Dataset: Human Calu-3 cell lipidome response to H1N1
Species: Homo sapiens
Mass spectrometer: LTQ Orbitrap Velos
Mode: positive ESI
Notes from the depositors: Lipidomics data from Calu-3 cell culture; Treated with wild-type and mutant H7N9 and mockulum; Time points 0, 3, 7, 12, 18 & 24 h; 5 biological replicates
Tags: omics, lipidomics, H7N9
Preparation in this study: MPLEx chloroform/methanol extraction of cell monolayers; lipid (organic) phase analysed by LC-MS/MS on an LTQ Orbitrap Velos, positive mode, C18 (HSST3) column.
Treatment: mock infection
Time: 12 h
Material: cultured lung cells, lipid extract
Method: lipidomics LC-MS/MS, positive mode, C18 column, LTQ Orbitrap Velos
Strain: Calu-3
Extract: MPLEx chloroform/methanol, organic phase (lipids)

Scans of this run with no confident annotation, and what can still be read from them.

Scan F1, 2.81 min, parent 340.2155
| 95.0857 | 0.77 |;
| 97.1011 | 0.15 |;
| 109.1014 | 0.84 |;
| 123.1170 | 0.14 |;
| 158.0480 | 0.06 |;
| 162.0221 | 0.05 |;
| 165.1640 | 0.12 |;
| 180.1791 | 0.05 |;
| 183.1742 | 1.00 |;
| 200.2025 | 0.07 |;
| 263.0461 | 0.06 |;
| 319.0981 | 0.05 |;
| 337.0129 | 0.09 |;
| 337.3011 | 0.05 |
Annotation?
Low-mass fragments fit 165.1640 C12H21+, 123.1170 C9H15+, 109.1014 C8H13+, 97.1011 C7H13+, 95.0857 C7H11+. Formula candidates: C15H34NO5S+ (66% of fragment height); C17H31N3O2P+ (69% of fragment height); C18H31ClN3O+ (69% of fragment height).

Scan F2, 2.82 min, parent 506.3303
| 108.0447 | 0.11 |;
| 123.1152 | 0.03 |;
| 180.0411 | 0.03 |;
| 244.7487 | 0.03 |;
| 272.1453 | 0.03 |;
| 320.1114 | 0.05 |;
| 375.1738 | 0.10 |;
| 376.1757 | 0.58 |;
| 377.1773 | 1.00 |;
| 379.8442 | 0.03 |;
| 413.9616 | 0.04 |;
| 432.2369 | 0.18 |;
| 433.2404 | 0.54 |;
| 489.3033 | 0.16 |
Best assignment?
Losses from the precursor: NH3 to 489.3033. Low-mass fragments fit 108.0447 C6H6NO+.

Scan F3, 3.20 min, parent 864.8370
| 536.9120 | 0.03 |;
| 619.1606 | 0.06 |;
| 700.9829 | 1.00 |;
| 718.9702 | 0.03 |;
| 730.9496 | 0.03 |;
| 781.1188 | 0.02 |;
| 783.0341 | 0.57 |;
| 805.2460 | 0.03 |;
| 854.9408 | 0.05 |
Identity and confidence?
Best ion formula, uncertain: C55H110NO5+. A better scan would help confirm this. Some main peaks are unassigned, so the spectrum may be mixed.

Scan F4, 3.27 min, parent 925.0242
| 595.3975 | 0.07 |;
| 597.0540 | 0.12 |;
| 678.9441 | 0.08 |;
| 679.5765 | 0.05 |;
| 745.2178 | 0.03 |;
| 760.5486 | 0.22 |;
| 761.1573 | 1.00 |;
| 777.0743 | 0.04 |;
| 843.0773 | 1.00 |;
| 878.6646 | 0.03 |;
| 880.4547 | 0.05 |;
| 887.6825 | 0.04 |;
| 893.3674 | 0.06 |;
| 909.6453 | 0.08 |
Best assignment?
Probably not a sample metabolite as such: salt cluster ion, C22H33O22Na12+. A better scan would help confirm this.

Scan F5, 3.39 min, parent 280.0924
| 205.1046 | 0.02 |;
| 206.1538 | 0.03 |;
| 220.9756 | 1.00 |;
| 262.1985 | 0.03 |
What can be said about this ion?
Ion formula C8H20NNaO6P+; adduct and structure open. A better scan would help confirm this. Some main peaks are unassigned, so the spectrum may be mixed.

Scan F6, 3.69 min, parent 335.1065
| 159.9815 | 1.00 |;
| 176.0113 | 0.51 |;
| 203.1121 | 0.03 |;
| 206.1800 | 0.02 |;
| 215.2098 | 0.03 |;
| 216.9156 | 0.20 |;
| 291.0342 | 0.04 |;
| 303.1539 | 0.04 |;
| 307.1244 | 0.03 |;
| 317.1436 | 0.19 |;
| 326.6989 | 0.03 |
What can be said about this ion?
Ion formula C16H19N2O4S+; adduct and structure open. A better scan would help confirm this.

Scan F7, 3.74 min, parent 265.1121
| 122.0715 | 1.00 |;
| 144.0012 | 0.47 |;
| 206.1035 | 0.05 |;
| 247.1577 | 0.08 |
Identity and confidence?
Best ion formula, uncertain: C12H17N4OS+.
Peaks:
- 122.0715 C6H8N3+

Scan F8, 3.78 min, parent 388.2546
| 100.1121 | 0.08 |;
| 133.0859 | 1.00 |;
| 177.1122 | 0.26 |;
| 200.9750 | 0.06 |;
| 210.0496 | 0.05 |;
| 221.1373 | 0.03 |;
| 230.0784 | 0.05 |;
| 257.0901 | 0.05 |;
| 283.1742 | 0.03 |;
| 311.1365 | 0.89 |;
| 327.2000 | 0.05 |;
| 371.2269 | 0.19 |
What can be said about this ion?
[M+NH4]+ of C16H34O9; probably Octaethylene glycol, OCCOCCOCCOCCOCCOCCOCCOCCO or a near isomer. Likely class: Organooxygen compounds.
Peaks:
- 133.0859 C6H13O3+
- 177.1122 C8H17O4+
- 327.2000 C14H31O8+
- 371.2269 C16H35O9+
Structure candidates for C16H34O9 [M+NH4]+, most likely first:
- Octaethylene glycol, OCCOCCOCCOCCOCCOCCOCCOCCO: 0.42
- other: 0.58

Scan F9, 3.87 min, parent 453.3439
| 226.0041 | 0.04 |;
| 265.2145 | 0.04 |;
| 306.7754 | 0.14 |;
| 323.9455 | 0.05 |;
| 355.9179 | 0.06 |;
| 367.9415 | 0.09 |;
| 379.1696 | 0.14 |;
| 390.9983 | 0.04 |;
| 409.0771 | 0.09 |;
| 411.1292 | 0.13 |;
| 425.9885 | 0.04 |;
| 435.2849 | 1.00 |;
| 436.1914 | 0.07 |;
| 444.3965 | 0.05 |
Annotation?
Ion formula C24H45N4O4+; adduct and structure open. A better scan would help confirm this. Some main peaks are unassigned, so the spectrum may be mixed.

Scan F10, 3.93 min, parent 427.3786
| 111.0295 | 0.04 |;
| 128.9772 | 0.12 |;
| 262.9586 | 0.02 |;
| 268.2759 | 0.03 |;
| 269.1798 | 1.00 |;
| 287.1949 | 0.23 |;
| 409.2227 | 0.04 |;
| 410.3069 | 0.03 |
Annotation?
Ion formula C26H51O4+; adduct and structure open. A better scan would help confirm this. Some main peaks are unassigned, so the spectrum may be mixed.

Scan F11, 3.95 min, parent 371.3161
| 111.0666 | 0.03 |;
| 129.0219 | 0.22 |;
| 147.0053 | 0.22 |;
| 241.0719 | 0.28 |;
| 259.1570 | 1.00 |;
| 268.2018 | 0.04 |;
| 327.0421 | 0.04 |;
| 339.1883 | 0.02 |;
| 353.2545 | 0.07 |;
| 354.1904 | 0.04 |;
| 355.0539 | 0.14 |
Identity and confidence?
Ion formula C22H43O4+; adduct and structure open. A better scan would help confirm this. Some main peaks are unassigned, so the spectrum may be mixed.

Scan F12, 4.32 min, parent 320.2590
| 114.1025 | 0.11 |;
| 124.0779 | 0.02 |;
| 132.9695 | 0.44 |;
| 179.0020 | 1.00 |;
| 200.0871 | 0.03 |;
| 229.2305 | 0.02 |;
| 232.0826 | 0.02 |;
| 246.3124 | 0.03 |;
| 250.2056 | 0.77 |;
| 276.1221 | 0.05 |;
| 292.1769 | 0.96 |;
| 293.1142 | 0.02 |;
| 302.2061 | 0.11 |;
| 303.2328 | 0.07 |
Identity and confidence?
Best ion formula, uncertain: C20H34NO2+. Some main peaks are unassigned, so the spectrum may be mixed.

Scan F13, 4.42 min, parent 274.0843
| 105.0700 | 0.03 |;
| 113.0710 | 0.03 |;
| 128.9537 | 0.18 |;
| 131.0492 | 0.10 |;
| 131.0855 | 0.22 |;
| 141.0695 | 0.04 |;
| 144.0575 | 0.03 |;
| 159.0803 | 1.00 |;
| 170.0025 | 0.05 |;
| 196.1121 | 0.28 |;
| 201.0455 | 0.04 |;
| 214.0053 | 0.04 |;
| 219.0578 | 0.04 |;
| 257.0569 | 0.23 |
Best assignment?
Best ion formula, uncertain: C11H17NO5P+.
Peaks:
- 131.0492 C9H7O+
- 131.0855 C10H11+
- 141.0695 C11H9+
- 257.0569 C11H14O5P+

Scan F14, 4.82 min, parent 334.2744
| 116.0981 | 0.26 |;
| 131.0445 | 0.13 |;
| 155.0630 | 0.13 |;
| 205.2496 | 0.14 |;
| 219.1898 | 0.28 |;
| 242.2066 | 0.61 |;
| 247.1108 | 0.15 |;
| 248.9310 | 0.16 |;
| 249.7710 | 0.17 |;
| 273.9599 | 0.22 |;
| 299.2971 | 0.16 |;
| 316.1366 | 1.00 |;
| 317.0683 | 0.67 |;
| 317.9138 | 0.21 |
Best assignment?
Best ion formula, uncertain: C21H36NO2+.

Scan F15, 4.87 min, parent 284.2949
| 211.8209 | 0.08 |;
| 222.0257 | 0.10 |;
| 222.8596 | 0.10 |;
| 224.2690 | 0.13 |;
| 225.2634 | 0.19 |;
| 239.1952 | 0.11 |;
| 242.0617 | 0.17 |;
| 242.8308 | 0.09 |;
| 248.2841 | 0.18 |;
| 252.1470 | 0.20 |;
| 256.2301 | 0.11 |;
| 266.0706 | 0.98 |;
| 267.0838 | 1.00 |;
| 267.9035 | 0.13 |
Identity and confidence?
Best ion formula, uncertain: C18H38NO+.

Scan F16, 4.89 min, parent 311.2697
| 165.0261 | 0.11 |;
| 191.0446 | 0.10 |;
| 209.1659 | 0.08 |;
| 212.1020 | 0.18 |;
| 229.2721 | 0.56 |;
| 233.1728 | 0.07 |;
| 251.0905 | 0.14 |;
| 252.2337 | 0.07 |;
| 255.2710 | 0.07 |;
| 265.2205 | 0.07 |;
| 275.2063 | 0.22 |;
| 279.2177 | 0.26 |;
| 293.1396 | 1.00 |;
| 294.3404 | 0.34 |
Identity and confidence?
Ion formula C18H35N2O2+; adduct and structure open. A better scan would help confirm this.

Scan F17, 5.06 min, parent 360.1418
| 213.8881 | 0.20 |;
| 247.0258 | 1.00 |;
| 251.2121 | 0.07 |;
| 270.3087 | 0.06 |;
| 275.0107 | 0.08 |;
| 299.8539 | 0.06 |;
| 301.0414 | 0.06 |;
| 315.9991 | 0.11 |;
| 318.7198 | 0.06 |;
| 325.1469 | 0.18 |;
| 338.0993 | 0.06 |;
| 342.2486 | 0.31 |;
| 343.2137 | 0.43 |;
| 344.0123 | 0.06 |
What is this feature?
Best ion formula, uncertain: C17H23NNaO6+. A better scan would help confirm this. Some main peaks are unassigned, so the spectrum may be mixed.

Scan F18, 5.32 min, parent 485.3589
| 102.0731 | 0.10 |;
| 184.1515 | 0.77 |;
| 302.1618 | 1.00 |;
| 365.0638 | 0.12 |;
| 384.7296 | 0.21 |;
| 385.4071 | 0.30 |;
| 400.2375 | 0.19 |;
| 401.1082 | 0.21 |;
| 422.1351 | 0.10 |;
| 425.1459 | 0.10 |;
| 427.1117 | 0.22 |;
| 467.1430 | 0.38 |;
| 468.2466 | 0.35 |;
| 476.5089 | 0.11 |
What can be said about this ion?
Ion formula C26H49N2O6+; adduct and structure open. A better scan would help confirm this. Some main peaks are unassigned, so the spectrum may be mixed.

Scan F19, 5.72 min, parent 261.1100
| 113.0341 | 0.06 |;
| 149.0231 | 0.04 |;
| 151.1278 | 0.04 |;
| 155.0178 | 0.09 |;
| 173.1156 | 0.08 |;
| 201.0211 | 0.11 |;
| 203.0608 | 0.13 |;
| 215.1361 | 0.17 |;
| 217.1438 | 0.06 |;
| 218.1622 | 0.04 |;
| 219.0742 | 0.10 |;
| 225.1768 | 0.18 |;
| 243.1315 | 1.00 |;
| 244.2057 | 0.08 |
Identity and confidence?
Best ion formula, uncertain: C13H18NaO4+. This ion alone may not settle the call. Some main peaks are unassigned, so the spectrum may be mixed.

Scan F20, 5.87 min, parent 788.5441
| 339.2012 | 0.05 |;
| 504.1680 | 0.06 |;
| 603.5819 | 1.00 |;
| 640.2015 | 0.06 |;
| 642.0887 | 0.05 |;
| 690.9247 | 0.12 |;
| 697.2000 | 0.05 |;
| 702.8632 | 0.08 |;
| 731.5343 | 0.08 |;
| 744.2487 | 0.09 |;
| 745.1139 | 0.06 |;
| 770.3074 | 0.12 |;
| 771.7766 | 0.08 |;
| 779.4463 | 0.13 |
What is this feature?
Best ion formula, uncertain: C42H79NO10P+. A better scan would help confirm this.

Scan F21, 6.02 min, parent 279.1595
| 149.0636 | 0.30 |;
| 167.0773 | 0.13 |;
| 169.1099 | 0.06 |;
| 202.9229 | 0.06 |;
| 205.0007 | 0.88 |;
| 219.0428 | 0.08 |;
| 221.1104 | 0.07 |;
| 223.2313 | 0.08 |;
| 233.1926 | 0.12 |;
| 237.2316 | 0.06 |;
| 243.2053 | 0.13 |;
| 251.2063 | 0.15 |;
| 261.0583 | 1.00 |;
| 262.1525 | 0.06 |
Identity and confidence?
Ion formula C16H23O4+; adduct and structure open. A better scan would help confirm this. Some main peaks are unassigned, so the spectrum may be mixed.

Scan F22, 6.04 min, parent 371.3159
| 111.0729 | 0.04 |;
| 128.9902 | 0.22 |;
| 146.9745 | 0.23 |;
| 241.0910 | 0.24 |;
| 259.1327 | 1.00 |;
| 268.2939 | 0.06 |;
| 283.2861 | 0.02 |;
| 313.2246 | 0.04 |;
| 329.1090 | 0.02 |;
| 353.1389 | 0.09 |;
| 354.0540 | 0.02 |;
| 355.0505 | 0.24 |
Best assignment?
Ion formula C22H43O4+; adduct and structure open. A better scan would help confirm this. Some main peaks are unassigned, so the spectrum may be mixed.

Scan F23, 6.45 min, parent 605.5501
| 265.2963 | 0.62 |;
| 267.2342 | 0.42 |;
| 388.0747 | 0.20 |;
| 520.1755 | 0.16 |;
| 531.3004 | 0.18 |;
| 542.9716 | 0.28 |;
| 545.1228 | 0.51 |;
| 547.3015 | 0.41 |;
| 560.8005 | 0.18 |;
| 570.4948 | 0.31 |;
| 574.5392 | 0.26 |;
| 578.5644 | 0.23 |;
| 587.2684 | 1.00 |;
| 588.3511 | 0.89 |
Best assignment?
Ion formula C39H73O4+; adduct and structure open. A better scan would help confirm this.

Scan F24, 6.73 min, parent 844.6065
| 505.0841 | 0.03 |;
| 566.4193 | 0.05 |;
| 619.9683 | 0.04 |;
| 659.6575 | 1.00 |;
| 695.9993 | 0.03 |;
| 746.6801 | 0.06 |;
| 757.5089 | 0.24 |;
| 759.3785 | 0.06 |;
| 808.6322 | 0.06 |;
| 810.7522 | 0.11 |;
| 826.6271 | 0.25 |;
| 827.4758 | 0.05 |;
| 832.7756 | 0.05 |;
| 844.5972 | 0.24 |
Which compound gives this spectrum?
A weak lead: PS 40:2, C46H86NO10P, [M+H]+. A better scan would help confirm this.
Peaks:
- 566.4193 C29H61NO7P+
- 844.5972 C46H87NO10P+ precursor

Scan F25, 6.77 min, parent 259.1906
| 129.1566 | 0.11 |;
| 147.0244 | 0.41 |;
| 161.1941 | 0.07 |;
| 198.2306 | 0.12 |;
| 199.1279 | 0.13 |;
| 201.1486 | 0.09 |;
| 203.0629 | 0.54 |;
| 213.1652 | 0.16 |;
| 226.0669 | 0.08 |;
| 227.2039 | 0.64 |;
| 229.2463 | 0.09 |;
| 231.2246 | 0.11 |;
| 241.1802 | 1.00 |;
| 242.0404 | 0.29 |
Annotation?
Best ion formula, uncertain: C14H27O4+.

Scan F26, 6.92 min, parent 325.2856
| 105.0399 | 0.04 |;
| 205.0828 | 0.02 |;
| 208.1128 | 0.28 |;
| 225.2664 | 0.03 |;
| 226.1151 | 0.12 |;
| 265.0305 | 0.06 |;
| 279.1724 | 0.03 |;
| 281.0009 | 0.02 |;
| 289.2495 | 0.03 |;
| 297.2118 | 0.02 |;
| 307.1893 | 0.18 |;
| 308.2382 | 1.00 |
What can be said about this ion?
Ion formula C19H37N2O2+; adduct and structure open. A better scan would help confirm this. Some main peaks are unassigned, so the spectrum may be mixed.

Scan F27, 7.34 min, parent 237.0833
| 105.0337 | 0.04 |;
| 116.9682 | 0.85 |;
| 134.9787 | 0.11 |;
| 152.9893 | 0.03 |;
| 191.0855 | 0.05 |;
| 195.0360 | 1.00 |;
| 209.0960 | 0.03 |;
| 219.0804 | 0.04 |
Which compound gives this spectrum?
Probably not a sample metabolite as such: calcium adduct ion, CaC8H21O3S+. A better scan would help confirm this.

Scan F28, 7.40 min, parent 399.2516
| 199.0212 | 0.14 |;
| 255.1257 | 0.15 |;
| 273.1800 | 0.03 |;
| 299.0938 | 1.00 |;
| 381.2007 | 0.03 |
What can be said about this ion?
Ion formula C18H40O7P+; adduct and structure open. A better scan would help confirm this. Some main peaks are unassigned, so the spectrum may be mixed.

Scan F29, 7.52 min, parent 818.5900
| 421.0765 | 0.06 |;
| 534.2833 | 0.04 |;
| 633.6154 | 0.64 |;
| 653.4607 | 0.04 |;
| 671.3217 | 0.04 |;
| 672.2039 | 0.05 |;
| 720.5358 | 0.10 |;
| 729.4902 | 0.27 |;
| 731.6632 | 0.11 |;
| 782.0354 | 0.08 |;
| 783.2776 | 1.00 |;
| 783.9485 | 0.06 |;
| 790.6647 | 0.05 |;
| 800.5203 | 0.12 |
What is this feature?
Best ion formula, uncertain: C44H85NO10P+. A better scan would help confirm this. Some main peaks are unassigned, so the spectrum may be mixed.
